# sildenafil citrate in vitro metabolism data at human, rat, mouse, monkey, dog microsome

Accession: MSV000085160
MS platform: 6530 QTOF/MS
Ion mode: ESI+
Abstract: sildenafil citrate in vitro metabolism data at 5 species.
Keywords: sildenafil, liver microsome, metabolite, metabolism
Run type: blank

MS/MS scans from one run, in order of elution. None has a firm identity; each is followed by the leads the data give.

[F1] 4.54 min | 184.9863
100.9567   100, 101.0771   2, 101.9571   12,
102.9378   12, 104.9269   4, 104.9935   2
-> Reads as inorganic or metal-containing ion. Estimated probability 0.80.

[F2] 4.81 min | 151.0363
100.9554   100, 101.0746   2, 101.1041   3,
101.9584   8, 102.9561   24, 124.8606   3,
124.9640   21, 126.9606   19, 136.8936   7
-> Reads as inorganic or metal-containing ion. Estimated probability 0.80.

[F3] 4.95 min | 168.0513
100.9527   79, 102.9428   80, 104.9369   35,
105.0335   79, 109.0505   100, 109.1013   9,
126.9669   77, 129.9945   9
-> Not annotated.

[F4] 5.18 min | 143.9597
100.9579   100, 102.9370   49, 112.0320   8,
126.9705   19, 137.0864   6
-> Reads as inorganic or metal-containing ion. Estimated probability 0.65.

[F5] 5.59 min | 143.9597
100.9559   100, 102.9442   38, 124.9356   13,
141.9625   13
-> Reads as inorganic or metal-containing ion. Estimated probability 0.65.

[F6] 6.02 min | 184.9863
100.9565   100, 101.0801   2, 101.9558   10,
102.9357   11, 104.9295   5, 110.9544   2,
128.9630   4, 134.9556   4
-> Reads as inorganic or metal-containing ion. Estimated probability 0.80.

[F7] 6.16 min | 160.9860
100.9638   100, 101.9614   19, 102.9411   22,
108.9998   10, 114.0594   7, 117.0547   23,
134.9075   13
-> Reads as inorganic or metal-containing ion. Estimated probability 0.65.

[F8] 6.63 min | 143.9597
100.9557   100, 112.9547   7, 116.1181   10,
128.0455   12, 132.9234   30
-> Reads as inorganic or metal-containing ion. Estimated probability 0.65.

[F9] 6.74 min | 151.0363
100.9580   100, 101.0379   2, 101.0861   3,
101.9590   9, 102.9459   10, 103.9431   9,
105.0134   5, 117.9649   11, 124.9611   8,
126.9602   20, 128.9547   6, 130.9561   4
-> Reads as inorganic or metal-containing ion. Estimated probability 0.80.

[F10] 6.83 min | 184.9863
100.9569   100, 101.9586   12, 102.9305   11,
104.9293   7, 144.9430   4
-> Reads as inorganic or metal-containing ion. Estimated probability 0.80.

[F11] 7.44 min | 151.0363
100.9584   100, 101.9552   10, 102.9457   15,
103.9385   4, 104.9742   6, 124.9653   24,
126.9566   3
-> Reads as inorganic or metal-containing ion. Estimated probability 0.80.

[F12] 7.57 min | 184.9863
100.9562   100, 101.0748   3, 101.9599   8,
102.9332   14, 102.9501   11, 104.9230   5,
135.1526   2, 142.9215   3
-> Reads as inorganic or metal-containing ion. Estimated probability 0.80.

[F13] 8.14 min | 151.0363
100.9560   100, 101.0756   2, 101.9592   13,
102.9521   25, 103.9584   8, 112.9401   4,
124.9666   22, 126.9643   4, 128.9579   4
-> Reads as inorganic or metal-containing ion. Estimated probability 0.80.

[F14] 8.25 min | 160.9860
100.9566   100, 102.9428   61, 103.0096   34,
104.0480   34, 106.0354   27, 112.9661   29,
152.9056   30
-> Reads as inorganic or metal-containing ion. Estimated probability 0.65.

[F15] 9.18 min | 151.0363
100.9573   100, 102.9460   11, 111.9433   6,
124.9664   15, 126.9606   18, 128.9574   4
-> Reads as inorganic or metal-containing ion. Estimated probability 0.80.
